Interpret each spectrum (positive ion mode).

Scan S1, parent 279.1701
84.044 5 C4H6NO+
86.095 72
103.054 8 C8H7+
107.048 12 C7H7O+
120.081 100 C8H10N+
121.080 4
122.071 5
136.075 19 C8H10NO+
148.072 6
166.090 9
169.098 6 C8H13N2O2+
ID: C15H23N2O3+; most likely C15H22N2O3 as [M+H]+. No structure assigned. Class: Carboxylic acids and derivatives. A better scan would help confirm this. RT 155 s.
Ranked candidates for C15H22N2O3 [M+H]+: H-Leu-Phe-OH, CC(C)CC(N)C(=O)NC(Cc1ccccc1)C(=O)O, p=8% | H-Ile-Phe, CCC(C)C(N)C(=O)NC(Cc1ccccc1)C(=O)O, p=7% | other, p=85%

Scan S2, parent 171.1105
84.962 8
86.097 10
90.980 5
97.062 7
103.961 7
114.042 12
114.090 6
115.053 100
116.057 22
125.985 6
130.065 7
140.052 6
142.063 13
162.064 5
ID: By mass alone: 86.097 C5H12N+. RT 125 s.

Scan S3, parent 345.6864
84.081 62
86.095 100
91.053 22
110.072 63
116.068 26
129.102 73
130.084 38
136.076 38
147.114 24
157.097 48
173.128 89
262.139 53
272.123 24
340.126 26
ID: By mass alone: 136.076 C8H10NO+, 84.081 C5H10N+. RT 132 s.

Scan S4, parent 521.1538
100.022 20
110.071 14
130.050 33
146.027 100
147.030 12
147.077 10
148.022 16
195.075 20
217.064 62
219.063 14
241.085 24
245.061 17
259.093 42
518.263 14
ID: By mass alone: 130.050 C5H8NO3+, 110.071 C5H8N3+. RT 122 s.

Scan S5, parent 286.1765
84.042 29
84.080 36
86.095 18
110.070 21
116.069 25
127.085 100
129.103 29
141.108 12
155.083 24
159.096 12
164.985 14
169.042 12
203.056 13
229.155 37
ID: C13H24N3O4+; most likely C13H23N3O4 as [M+H]+. No structure assigned. RT 126 s.

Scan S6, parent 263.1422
84.044 13 C4H6NO+
84.080 15 C5H10N+
86.096 100 C5H12N+
87.100 7
98.059 7 C5H8NO+
104.050 8 C7H6N+
110.070 6
129.102 14 C6H13N2O+
130.084 9
147.114 16 C6H15N2O2+
150.063 6
157.134 9 C8H17N2O+
167.083 7
244.165 28
ID: [M+H]+ of C11H22N2O3S; a weak lead is H-Ile-Met-OH, CCC(C)C(N)C(=O)NC(CCSC)C(=O)O or something close to it. Class: Carboxylic acids and derivatives. RT 133 s.
Ranked candidates for C11H22N2O3S [M+H]+: Leu-met, CSCCC(NC(=O)C(N)CC(C)C)C(=O)O, p=17% | H-Ile-Met-OH, CCC(C)C(N)C(=O)NC(CCSC)C(=O)O, p=6% | other, p=77%

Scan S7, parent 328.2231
84.081 9 C5H10N+
86.096 100 C5H12N+
87.100 5
116.070 64 C5H10NO2+
117.075 5
120.080 21 C8H10N+
129.102 4 C6H13N2O+
170.061 6 C11H8NO+
183.149 8 C10H19N2O+
185.165 38 C10H21N2O+
186.168 6
229.155 7 C11H21N2O3+ loss of C5H9NO
ID: [M+H]+ of C16H29N3O4; a weak lead is Ile-Val-Pro, CCC(C)C(N)C(=O)NC(C(=O)N1CCCC1C(=O)O)C(C)C or something close to it. RT 143 s.
Ranked candidates for C16H29N3O4 [M+H]+: Val-Leu-Pro, CC(C)CC(NC(=O)C(N)C(C)C)C(=O)N1CCCC1C(=O)O, p=4% | Leu-Val-Pro, CC(C)CC(N)C(=O)NC(C(=O)N1CCCC1C(=O)O)C(C)C, p=4% | Val-Ile-Pro, CCC(C)C(NC(=O)C(N)C(C)C)C(=O)N1CCCC1C(=O)O, p=3% | Ile-Val-Pro, CCC(C)C(N)C(=O)NC(C(=O)N1CCCC1C(=O)O)C(C)C, p=3% | other, p=86%

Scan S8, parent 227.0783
84.041 12 C2H7NNaO+
86.096 39
116.071 100 C5H10NO2+
120.081 4 C8H10N+
122.070 7
138.098 4
139.049 4 C6H7N2O2+ loss of C5H5Na
145.081 5
157.037 4 C7H6N2NaO+ loss of C4H6O
166.072 5
171.082 4
181.095 4
183.109 8
184.969 5
ID: Best ion formula, uncertain: C11H12N2NaO2+. Another ion of the same compound would help confirm this. RT 121 s.

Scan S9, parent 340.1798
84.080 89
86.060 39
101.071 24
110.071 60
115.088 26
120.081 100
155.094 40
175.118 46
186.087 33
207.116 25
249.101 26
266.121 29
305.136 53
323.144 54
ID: By mass alone: 120.081 C8H10N+, 101.071 C4H9N2O+, 86.060 C4H8NO+, 84.080 C5H10N+. RT 129 s.

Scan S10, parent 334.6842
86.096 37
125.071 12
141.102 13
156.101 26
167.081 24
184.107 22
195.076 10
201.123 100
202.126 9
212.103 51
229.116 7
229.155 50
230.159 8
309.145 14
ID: By mass alone: 125.071 C6H9N2O+, 86.096 C5H12N+. RT 155 s.

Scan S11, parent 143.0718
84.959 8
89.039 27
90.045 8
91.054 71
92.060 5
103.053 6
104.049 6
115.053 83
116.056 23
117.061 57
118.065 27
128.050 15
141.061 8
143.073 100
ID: Precursor loses 3 H2O to 89.039. By mass alone: 128.050 C9H6N+, 115.053 C9H7+, 104.049 C7H6N+, 91.054 C7H7+, 89.039 C7H5+. RT 124 s.

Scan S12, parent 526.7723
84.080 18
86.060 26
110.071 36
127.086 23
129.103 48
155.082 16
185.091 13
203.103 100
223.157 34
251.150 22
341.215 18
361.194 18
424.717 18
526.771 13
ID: By mass alone: 129.103 C6H13N2O+, 86.060 C4H8NO+, 84.080 C5H10N+. RT 134 s.

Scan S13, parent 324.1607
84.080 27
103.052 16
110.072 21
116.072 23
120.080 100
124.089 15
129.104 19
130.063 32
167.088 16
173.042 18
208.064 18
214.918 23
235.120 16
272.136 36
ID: Best ion formula, uncertain: C20H22NO3+. A better scan would help confirm this. Much of the strong signal is not assigned to this ion. RT 125 s.

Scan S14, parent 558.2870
86.063 20
101.072 24 C4H9N2O+
143.080 20
147.076 21 C5H11N2O3+
152.053 21
171.077 100 C7H11N2O3+
172.081 22
247.109 69 C16H13N3+•
256.163 20 C7H22N5O5+
260.154 27
284.171 30
417.186 44 C18H29N2O9+
430.231 23
543.507 21
ID: C23H40N7O9+; most likely C23H39N7O9 as [M+H]+. No structure assigned. A better scan would help confirm this. RT 127 s.

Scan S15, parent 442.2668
86.095 25
110.073 28
129.102 14 C6H13N2O+
130.072 9
133.059 24
188.070 16 C11H10NO2+
212.104 10 C9H14N3O3+
213.095 18
230.113 100 C9H16N3O4+
231.104 11 C17H13N+•
232.125 12
233.012 9
259.125 9
297.158 10 C18H21N2O2+
ID: C20H36N5O6+; most likely C20H35N5O6 as [M+H]+. No structure assigned. A better scan would help confirm this. RT 123 s.
Ranked candidates for C20H35N5O6 [M+H]+: CC(C)CC(N)C(=O)NC(C(=O)N1CCCC1C(=O)NC(CC(N)=O)C(=O)O)C(C)C (in silico), p=8% | CCC(C)C(N)C(=O)NC(C(=O)N1CCCC1C(=O)NC(CC(N)=O)C(=O)O)C(C)C (in silico), p=5% | other, p=87%

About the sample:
Sample origin: Peptoniphilus lacrimalis
Mass spectrometer: maXis
Sample: time: 72 h anaerobic incubation; material: bacterial culture; medium: reinforced clostridial medium with bile salts; extract: methanol; strain: Peptoniphilus lacrimalis DNF00528; method: polar C18 reverse phase, positive ESI, maXis Q-ToF
Study: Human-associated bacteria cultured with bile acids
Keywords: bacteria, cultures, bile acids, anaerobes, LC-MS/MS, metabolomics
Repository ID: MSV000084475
